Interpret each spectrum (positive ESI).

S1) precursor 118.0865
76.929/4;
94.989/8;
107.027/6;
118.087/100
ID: Best ion formula, uncertain: C5H12NO2+. Retention time: 9.7 min.

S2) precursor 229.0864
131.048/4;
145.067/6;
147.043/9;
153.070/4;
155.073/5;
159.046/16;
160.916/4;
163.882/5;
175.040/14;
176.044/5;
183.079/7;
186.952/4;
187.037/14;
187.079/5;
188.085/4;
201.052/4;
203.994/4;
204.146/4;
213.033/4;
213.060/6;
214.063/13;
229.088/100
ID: C14H13O3+; most likely C14H12O3 as [M+H]+. No structure assigned. Retention time: 9.9 min.

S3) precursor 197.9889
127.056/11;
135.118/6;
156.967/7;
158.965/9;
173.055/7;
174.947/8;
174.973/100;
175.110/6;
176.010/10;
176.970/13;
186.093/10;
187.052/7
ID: Reads as inorganic or metal-containing ion. Estimated probability 0.80. Retention time: 9.9 min.

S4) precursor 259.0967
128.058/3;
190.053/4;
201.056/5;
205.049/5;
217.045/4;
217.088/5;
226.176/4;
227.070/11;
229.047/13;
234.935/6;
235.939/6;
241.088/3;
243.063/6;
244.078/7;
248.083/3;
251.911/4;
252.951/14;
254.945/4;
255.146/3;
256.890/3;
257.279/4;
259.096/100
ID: Best ion formula, uncertain: C15H15O4+. Retention time: 10.0 min.

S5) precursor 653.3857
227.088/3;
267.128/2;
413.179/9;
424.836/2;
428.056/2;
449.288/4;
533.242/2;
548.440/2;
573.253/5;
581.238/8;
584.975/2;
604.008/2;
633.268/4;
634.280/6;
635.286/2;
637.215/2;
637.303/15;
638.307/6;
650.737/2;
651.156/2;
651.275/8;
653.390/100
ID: Best ion formula, uncertain: C33H58NaO11+. This scan alone may not settle the call. Retention time: 10.0 min.

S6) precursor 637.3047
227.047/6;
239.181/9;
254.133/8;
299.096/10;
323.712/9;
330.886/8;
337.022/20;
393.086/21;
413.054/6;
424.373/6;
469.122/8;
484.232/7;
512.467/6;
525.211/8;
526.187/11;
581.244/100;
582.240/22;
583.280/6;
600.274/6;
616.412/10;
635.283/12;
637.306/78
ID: Best ion formula, uncertain: C23H46N6NaO13+. This scan alone may not settle the call. Retention time: 10.0 min.

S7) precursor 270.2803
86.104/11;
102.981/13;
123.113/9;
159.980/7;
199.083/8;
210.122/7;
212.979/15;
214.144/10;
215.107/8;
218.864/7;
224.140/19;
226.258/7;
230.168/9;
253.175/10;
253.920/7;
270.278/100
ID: Best ion formula, uncertain: C17H36NO+. This scan alone may not settle the call. Retention time: 10.0 min.

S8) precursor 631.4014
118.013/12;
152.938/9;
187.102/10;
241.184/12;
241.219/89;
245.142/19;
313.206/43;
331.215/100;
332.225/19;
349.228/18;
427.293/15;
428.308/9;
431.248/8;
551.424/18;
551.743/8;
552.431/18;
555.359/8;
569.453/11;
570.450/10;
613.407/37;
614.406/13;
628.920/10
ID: Best ion formula, uncertain: C33H59O11+. Another ion of the same compound would help confirm this. Much of the strong signal is not assigned to this ion. Retention time: 10.0 min.

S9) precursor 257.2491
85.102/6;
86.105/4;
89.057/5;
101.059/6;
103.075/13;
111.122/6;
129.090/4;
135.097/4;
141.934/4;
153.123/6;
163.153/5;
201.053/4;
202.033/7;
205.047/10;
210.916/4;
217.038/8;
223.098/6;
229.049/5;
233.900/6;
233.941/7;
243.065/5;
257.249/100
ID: Best ion formula, uncertain: C16H33O2+. This scan alone may not settle the call. Retention time: 10.0 min.

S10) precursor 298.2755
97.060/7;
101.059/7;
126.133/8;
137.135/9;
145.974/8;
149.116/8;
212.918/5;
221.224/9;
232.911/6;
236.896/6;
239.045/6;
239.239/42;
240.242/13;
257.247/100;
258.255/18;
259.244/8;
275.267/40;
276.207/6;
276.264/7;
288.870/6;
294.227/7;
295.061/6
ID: Best ion formula, uncertain: C18H36NO2+. Estimated probability 0.72. Retention time: 10.1 min.
Peak assignments: 257.247 = C16H33O2+; 239.239 = C16H31O+; 101.059 = C5H9O2+

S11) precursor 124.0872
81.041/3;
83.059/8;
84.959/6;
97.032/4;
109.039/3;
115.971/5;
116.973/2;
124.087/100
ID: Best ion formula, uncertain: C6H10N3+. Retention time: 10.1 min.

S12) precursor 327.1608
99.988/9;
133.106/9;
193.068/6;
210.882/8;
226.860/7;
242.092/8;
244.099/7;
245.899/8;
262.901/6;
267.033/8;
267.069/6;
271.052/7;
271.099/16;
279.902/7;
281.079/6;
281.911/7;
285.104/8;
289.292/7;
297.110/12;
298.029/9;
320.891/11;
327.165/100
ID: Precursor loses C4H8 to 271.099. Retention time: 10.2 min.

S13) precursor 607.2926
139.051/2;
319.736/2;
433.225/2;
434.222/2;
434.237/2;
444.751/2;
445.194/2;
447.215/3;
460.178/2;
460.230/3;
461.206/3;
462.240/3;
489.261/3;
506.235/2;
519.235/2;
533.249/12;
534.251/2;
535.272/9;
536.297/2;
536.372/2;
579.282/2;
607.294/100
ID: C36H39N4O5+; most likely C36H38N4O5 as [M+H]+. No structure assigned. This scan alone may not settle the call. Estimated probability 0.75. Retention time: 10.2 min.
Peak assignments: 607.294 = C36H39N4O5+ precursor; 535.272 = C33H35N4O3+; 519.235 = C32H31N4O3+; 506.235 = C33H32NO4+; 460.230 = C32H30NO2+; 460.178 = C33H22N3+; 434.222 = C29H28N3O+; 139.051 = C6H7N2O2+

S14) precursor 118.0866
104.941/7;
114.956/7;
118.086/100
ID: Best ion formula, uncertain: C5H12NO2+. Retention time: 10.2 min.

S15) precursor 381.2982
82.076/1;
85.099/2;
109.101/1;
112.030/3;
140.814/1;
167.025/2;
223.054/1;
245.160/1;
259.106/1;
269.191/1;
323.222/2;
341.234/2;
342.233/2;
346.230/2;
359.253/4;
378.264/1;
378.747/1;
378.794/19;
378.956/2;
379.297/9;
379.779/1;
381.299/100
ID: The ion is C21H42NaO4+. Another ion of the same compound would help confirm this. Retention time: 10.4 min.

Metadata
Source: Citrus sinensis
Instrument: maXis 4G
Study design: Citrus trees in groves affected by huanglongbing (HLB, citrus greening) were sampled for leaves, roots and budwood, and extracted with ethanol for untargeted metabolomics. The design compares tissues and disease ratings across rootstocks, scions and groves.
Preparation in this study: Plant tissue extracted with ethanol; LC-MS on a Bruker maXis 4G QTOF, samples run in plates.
Material: Budwood
Genotype: rootstock: Swingle
Hlb disease rating: 3
Strain: Hamlin
Title: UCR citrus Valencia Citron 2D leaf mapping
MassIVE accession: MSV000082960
